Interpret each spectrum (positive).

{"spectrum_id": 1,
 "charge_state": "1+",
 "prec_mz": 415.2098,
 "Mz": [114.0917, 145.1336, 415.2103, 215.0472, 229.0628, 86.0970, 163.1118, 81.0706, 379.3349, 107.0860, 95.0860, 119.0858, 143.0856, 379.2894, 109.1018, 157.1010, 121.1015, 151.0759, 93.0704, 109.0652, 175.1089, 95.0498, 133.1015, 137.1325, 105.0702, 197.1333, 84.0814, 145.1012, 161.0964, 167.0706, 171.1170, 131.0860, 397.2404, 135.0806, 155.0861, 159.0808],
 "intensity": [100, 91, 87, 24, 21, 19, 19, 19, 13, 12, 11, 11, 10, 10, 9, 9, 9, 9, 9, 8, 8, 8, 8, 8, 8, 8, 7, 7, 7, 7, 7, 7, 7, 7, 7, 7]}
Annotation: Fragments with one fitting formula: 171.1170 C13H15+, 163.1118 C11H15O+, 155.0861 C12H11+, 151.0759 C9H11O2+, 145.1336 C7H17N2O+, 143.0856 C11H11+, 137.1325 C10H17+, 135.0806 C9H11O+, 131.0860 C10H11+, 119.0858 C9H11+, 114.0917 C6H12NO+, 109.1018 C8H13+, 109.0652 C7H9O+, 107.0860 C8H11+, 105.0702 C8H9+, 95.0860 C7H11+, 95.0498 C6H7O+, 93.0704 C7H9+, 86.0970 C5H12N+, 84.0814 C5H10N+, 81.0706 C6H9+. Often a marker: 86.0970 (leucine or isoleucine immonium); isomers are possible. Retention 539 s.

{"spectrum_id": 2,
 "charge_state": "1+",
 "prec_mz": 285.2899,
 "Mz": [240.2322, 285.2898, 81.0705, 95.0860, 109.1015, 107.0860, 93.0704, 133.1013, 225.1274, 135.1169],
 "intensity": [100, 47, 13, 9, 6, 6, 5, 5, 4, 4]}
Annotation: Likely N-[3-(Dimethylamino)propyl]dodecanamide, CCCCCCCCCCCC(=O)NCCCN(C)C or a close isomer (C17H36N2O, [M+H]+). Retention 520 s.
Possible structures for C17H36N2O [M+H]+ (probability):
N-[3-(Dimethylamino)propyl]dodecanamide, CCCCCCCCCCCC(=O)NCCCN(C)C 73%
something else 27%
Fragment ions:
285.2898 = C17H37N2O+ (precursor)
240.2322 = C15H30NO+
135.1169 = C10H15+
109.1015 = C8H13+
107.0860 = C8H11+
95.0860 = C7H11+
93.0704 = C7H9+
81.0705 = C6H9+

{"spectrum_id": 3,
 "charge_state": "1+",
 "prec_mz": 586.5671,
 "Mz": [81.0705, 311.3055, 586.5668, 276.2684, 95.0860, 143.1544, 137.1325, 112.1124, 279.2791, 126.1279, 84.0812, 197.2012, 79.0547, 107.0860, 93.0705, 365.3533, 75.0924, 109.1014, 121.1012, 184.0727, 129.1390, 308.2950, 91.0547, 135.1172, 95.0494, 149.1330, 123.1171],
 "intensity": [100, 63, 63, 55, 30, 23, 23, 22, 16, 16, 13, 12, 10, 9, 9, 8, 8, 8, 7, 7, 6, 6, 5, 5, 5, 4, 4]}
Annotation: Fragments with one fitting formula: 143.1544 C8H19N2+, 137.1325 C10H17+, 129.1390 C7H17N2+, 126.1279 C8H16N+, 112.1124 C7H14N+, 109.1014 C8H13+, 107.0860 C8H11+, 95.0860 C7H11+, 93.0705 C7H9+, 84.0812 C5H10N+, 81.0705 C6H9+, 79.0547 C6H7+, 75.0924 C3H11N2+. Retention 539 s.

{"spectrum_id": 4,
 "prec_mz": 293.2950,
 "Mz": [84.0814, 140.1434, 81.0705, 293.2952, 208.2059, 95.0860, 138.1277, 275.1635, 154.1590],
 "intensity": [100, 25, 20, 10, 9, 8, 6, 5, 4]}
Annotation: C19H37N2+; most likely C19H36N2 as [M+H]+. No structure assigned. Retention 529 s.
Possible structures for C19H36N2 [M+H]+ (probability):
CC(C)=CCCC(C)=CCNC1CC(C)(C)NC(C)(C)C1 (in silico) 7%
CC1(C)CC(NC2CC3CCC2(C)C3(C)C)CC(C)(C)N1 6%
CC1(C)CC(NC2C3(C)CCC(C3)C2(C)C)CC(C)(C)N1 4%
something else 83%
Fragment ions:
293.2952 = C19H37N2+ (precursor)
208.2059 = C14H26N+
154.1590 = C10H20N+
140.1434 = C9H18N+
138.1277 = C9H16N+
95.0860 = C7H11+
84.0814 = C5H10N+
81.0705 = C6H9+

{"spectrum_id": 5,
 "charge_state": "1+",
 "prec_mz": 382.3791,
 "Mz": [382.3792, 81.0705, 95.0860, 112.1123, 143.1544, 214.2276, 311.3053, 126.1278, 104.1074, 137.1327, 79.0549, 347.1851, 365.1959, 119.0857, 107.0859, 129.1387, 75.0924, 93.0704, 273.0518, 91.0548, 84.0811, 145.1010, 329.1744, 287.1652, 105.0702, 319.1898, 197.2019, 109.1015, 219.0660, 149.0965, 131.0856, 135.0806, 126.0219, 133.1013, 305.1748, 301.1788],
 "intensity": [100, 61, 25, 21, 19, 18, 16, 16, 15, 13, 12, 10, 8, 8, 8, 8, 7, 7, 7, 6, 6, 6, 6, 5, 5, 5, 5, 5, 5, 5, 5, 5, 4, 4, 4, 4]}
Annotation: Ranked ion formulas (unconfirmed): C23H48N3O+ (score 0.48, explains 77%). Fragments with one fitting formula: 149.0965 C10H13O+, 143.1544 C8H19N2+, 137.1327 C10H17+, 135.0806 C9H11O+, 131.0856 C10H11+, 129.1387 C7H17N2+, 126.1278 C8H16N+, 119.0857 C9H11+, 112.1123 C7H14N+, 109.1015 C8H13+, 107.0859 C8H11+, 105.0702 C8H9+, 104.1074 C5H14NO+, 95.0860 C7H11+, 93.0704 C7H9+, 91.0548 C7H7+, 84.0811 C5H10N+, 81.0705 C6H9+, 79.0549 C6H7+, 75.0924 C3H11N2+. Often a marker: 104.1074 (choline); isomers are possible. Retention 540 s.

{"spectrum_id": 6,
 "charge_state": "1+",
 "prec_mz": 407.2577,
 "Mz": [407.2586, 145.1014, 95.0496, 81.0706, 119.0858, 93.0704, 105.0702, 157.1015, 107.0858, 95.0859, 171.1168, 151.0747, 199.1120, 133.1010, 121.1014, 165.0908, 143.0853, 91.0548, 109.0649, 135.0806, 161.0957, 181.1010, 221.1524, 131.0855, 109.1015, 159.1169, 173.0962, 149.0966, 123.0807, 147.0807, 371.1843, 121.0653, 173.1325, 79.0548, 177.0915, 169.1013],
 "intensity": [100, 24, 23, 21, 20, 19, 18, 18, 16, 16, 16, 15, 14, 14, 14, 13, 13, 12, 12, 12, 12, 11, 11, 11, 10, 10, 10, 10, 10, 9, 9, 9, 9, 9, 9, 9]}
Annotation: Best ion formula, uncertain: C27H35O3+. Retention 525 s.
Fragment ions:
407.2586 = C27H35O3+ (precursor)
199.1120 = C14H15O+
181.1010 = C14H13+
177.0915 = C11H13O2+
173.1325 = C13H17+
173.0962 = C12H13O+
171.1168 = C13H15+
169.1013 = C13H13+
165.0908 = C10H13O2+
161.0957 = C11H13O+
159.1169 = C12H15+
157.1015 = C12H13+
149.0966 = C10H13O+
147.0807 = C10H11O+
143.0853 = C11H11+
135.0806 = C9H11O+
131.0855 = C10H11+
123.0807 = C8H11O+
121.0653 = C8H9O+
119.0858 = C9H11+
109.1015 = C8H13+
109.0649 = C7H9O+
107.0858 = C8H11+
105.0702 = C8H9+
95.0859 = C7H11+
95.0496 = C6H7O+
93.0704 = C7H9+
91.0548 = C7H7+
81.0706 = C6H9+
79.0548 = C6H7+

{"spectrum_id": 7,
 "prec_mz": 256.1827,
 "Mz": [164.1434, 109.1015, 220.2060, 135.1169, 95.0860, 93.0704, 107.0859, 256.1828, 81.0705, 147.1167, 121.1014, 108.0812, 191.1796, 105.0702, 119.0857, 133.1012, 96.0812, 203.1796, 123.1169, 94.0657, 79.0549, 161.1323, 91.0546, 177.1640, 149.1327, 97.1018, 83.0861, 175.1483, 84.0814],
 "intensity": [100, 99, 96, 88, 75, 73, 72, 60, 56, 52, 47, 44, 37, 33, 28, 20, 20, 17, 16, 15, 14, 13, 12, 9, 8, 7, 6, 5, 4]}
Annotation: Best ion formula, uncertain: C15H27ClN+. Retention 530 s.
Fragment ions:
256.1828 = C15H27ClN+ (precursor)
220.2060 = C15H26N+
191.1796 = C14H23+
177.1640 = C13H21+
164.1434 = C11H18N+
149.1327 = C11H17+
135.1169 = C10H15+
123.1169 = C9H15+
119.0857 = C9H11+
109.1015 = C8H13+
108.0812 = C7H10N+
107.0859 = C8H11+
105.0702 = C8H9+
97.1018 = C7H13+
96.0812 = C6H10N+
95.0860 = C7H11+
94.0657 = C6H8N+
93.0704 = C7H9+
91.0546 = C7H7+
84.0814 = C5H10N+
83.0861 = C6H11+
81.0705 = C6H9+
79.0549 = C6H7+

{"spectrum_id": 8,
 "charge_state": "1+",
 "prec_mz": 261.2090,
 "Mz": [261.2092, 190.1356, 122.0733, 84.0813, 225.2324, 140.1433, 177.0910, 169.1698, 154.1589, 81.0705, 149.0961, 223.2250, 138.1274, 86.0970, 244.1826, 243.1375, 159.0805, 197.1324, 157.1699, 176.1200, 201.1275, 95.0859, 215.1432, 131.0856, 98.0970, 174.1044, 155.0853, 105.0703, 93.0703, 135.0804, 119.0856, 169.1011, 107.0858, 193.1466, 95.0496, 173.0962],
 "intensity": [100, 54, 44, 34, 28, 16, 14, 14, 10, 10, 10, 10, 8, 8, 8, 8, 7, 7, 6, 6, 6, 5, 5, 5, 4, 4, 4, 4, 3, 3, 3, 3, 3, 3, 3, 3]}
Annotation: Precursor loses NH3 to 244.1826, HCl to 225.2324. Fragments with one fitting formula: 140.1433 C9H18N+, 98.0970 C6H12N+, 86.0970 C5H12N+, 84.0813 C5H10N+. Often a marker: 84.0813 (lysine or pipecolate immonium); isomers are possible. Retention 524 s.

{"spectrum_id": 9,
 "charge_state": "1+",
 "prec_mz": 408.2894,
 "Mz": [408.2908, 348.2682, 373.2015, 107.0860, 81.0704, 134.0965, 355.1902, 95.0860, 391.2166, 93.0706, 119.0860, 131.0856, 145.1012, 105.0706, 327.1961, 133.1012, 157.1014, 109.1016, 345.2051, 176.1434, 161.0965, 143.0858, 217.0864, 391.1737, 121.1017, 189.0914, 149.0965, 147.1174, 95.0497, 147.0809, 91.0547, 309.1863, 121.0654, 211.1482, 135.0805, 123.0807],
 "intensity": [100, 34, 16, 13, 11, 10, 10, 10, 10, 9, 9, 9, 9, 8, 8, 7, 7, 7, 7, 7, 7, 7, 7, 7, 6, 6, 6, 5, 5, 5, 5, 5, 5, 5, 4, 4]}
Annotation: Best ion formula, uncertain: C27H38NO2+. Retention 536 s.
Fragment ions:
408.2908 = C27H38NO2+ (precursor)
309.1863 = C21H25O2+
211.1482 = C16H19+
189.0914 = C12H13O2+
176.1434 = C12H18N+
161.0965 = C11H13O+
157.1014 = C12H13+
149.0965 = C10H13O+
147.1174 = C11H15+
147.0809 = C10H11O+
143.0858 = C11H11+
135.0805 = C9H11O+
134.0965 = C9H12N+
131.0856 = C10H11+
123.0807 = C8H11O+
121.0654 = C8H9O+
119.0860 = C9H11+
109.1016 = C8H13+
107.0860 = C8H11+
105.0706 = C8H9+
95.0860 = C7H11+
95.0497 = C6H7O+
93.0706 = C7H9+
91.0547 = C7H7+
81.0704 = C6H9+

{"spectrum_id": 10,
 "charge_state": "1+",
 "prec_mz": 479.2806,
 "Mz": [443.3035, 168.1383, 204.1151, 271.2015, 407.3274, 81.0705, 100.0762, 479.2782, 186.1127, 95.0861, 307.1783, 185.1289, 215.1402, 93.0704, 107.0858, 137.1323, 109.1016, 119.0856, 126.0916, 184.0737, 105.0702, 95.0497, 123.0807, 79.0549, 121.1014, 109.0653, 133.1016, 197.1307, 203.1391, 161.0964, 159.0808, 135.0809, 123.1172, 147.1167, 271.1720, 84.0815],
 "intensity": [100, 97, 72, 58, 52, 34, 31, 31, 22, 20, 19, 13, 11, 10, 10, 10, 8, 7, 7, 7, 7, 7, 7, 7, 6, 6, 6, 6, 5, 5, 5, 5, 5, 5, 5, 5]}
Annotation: Fragments with one fitting formula: 168.1383 C10H18NO+, 126.0916 C7H12NO+, 123.0807 C8H11O+, 119.0856 C9H11+, 109.1016 C8H13+, 109.0653 C7H9O+, 107.0858 C8H11+, 105.0702 C8H9+, 100.0762 C5H10NO+, 95.0861 C7H11+, 95.0497 C6H7O+, 93.0704 C7H9+, 81.0705 C6H9+, 79.0549 C6H7+. Retention 518 s.

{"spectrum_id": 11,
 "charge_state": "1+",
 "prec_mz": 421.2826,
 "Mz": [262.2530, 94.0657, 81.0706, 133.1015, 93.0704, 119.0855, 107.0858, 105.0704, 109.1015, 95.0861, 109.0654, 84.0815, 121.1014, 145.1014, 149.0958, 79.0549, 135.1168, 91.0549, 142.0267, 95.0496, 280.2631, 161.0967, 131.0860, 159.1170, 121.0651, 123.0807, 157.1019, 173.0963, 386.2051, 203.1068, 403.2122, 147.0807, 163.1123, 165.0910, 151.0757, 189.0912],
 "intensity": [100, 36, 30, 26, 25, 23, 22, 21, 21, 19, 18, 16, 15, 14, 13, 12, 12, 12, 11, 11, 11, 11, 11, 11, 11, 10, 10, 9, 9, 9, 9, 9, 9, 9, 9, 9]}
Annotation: Best ion formula, uncertain: C20H42N2O5P+. This scan alone may not settle the call. Retention 522 s.
Fragment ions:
262.2530 = C18H32N+
203.1068 = C13H15O2+
189.0912 = C12H13O2+
173.0963 = C12H13O+
165.0910 = C10H13O2+
163.1123 = C11H15O+
161.0967 = C11H13O+
159.1170 = C12H15+
157.1019 = C12H13+
151.0757 = C9H11O2+
149.0958 = C10H13O+
147.0807 = C10H11O+
142.0267 = C2H9NO4P+
135.1168 = C10H15+
131.0860 = C10H11+
123.0807 = C8H11O+
121.0651 = C8H9O+
119.0855 = C9H11+
109.1015 = C8H13+
109.0654 = C7H9O+
107.0858 = C8H11+
105.0704 = C8H9+
95.0861 = C7H11+
95.0496 = C6H7O+
94.0657 = C6H8N+
93.0704 = C7H9+
91.0549 = C7H7+
84.0815 = C5H10N+
81.0706 = C6H9+
79.0549 = C6H7+

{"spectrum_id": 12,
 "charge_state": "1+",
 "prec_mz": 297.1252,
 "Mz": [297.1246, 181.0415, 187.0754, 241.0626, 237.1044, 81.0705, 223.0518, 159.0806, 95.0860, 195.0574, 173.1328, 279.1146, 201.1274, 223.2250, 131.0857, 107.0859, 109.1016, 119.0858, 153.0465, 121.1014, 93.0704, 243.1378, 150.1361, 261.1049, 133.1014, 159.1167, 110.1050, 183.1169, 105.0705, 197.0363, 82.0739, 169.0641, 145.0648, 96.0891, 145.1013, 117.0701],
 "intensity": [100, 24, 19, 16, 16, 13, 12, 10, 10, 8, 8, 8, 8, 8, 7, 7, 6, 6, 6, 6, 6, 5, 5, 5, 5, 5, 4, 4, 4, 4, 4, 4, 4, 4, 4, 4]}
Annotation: Best ion formula, uncertain: C16H22ClO3+. Retention 530 s.
Fragment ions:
297.1246 = C16H22ClO3+ (precursor)
279.1146 = C16H20ClO2+
261.1049 = C16H18ClO+
243.1378 = C16H19O2+
241.0626 = C12H14ClO3+
237.1044 = C14H18ClO+
223.0518 = C12H12ClO2+
201.1274 = C14H17O+
197.0363 = C10H10ClO2+
195.0574 = C11H12ClO+
183.1169 = C14H15+
181.0415 = C10H10ClO+
173.1328 = C13H17+
159.1167 = C12H15+
159.0806 = C11H11O+
153.0465 = C9H10Cl+
145.0648 = C10H9O+
131.0857 = C10H11+
119.0858 = C9H11+
117.0701 = C9H9+
109.1016 = C8H13+
107.0859 = C8H11+
105.0705 = C8H9+
95.0860 = C7H11+
93.0704 = C7H9+
81.0705 = C6H9+

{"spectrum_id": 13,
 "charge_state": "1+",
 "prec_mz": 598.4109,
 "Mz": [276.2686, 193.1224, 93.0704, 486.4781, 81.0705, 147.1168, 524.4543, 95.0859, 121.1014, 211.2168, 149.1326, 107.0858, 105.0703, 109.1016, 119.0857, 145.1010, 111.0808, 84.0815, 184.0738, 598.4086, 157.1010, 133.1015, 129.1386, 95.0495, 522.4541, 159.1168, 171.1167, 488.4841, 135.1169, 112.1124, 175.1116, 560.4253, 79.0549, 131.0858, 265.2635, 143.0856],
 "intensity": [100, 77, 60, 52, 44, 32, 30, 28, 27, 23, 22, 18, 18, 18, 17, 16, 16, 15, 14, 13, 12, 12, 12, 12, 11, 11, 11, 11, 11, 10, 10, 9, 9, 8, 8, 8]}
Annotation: Ranked ion formulas (unconfirmed): C36H56NO6+ (score 0.36, explains 77%). Fragments with one fitting formula: 159.1168 C12H15+, 149.1326 C11H17+, 147.1168 C11H15+, 143.0856 C11H11+, 135.1169 C10H15+, 131.0858 C10H11+, 129.1386 C7H17N2+, 119.0857 C9H11+, 112.1124 C7H14N+, 111.0808 C7H11O+, 109.1016 C8H13+, 107.0858 C8H11+, 105.0703 C8H9+, 95.0859 C7H11+, 95.0495 C6H7O+, 93.0704 C7H9+, 84.0815 C5H10N+, 81.0705 C6H9+, 79.0549 C6H7+. Often a marker: 84.0815 (lysine or pipecolate immonium); isomers are possible. Retention 518 s.

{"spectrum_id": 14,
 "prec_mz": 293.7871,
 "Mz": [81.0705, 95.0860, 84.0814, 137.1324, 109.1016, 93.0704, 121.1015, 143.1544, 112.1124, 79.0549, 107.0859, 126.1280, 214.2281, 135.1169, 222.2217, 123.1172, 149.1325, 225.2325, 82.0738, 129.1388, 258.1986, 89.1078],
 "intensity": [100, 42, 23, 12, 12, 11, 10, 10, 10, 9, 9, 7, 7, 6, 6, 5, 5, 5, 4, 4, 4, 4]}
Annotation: Fragments with one fitting formula: 93.0704 C7H9+, 84.0814 C5H10N+, 81.0705 C6H9+, 79.0549 C6H7+. Often a marker: 84.0814 (lysine or pipecolate immonium); isomers are possible. Retention 539 s.

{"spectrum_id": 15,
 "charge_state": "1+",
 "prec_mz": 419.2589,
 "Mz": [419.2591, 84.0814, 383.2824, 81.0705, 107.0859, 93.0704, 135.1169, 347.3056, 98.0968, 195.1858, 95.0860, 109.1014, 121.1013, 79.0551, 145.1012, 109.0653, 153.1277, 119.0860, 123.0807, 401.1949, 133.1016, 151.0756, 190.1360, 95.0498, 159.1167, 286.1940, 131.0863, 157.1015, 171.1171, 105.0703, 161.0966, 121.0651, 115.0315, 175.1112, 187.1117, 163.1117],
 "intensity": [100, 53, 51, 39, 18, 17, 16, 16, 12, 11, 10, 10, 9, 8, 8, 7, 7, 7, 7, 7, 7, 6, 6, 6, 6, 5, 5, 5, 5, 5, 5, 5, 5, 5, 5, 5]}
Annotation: Precursor loses HCl to 383.2824. Fragments with one fitting formula: 171.1171 C13H15+, 157.1015 C12H13+, 153.1277 C10H17O+, 135.1169 C10H15+, 131.0863 C10H11+, 123.0807 C8H11O+, 121.0651 C8H9O+, 119.0860 C9H11+, 109.1014 C8H13+, 109.0653 C7H9O+, 107.0859 C8H11+, 105.0703 C8H9+, 98.0968 C6H12N+, 95.0860 C7H11+, 95.0498 C6H7O+, 93.0704 C7H9+, 84.0814 C5H10N+, 81.0705 C6H9+. Often a marker: 84.0814 (lysine or pipecolate immonium); isomers are possible. Retention 515 s.

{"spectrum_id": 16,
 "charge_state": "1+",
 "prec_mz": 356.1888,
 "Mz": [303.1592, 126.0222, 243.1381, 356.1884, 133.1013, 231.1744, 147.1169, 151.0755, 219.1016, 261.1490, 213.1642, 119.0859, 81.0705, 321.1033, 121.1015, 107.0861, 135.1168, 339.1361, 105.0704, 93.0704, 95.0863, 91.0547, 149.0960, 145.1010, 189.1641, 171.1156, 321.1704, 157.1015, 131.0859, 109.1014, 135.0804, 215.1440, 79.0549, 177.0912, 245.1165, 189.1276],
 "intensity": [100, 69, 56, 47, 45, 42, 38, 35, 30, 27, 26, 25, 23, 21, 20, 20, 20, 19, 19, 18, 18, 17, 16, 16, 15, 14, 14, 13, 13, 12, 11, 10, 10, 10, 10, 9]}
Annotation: Best ion formula, uncertain: C18H30NO4S+. Retention 529 s.
Fragment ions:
356.1884 = C18H30NO4S+ (precursor)
261.1490 = C16H21O3+
243.1381 = C16H19O2+
231.1744 = C16H23O+
219.1016 = C13H15O3+
215.1440 = C15H19O+
213.1642 = C16H21+
189.1641 = C14H21+
189.1276 = C13H17O+
177.0912 = C11H13O2+
157.1015 = C12H13+
151.0755 = C9H11O2+
149.0960 = C10H13O+
147.1169 = C11H15+
135.1168 = C10H15+
135.0804 = C9H11O+
131.0859 = C10H11+
126.0222 = C2H8NO3S+
119.0859 = C9H11+
109.1014 = C8H13+
107.0861 = C8H11+
105.0704 = C8H9+
95.0863 = C7H11+
93.0704 = C7H9+
91.0547 = C7H7+
81.0705 = C6H9+
79.0549 = C6H7+

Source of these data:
Source given for the study: environmental samples
Mass spectrometer: Q Exactive
Preparation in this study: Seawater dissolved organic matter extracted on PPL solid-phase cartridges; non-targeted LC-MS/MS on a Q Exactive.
Extract: PPL solid-phase extraction
Setting: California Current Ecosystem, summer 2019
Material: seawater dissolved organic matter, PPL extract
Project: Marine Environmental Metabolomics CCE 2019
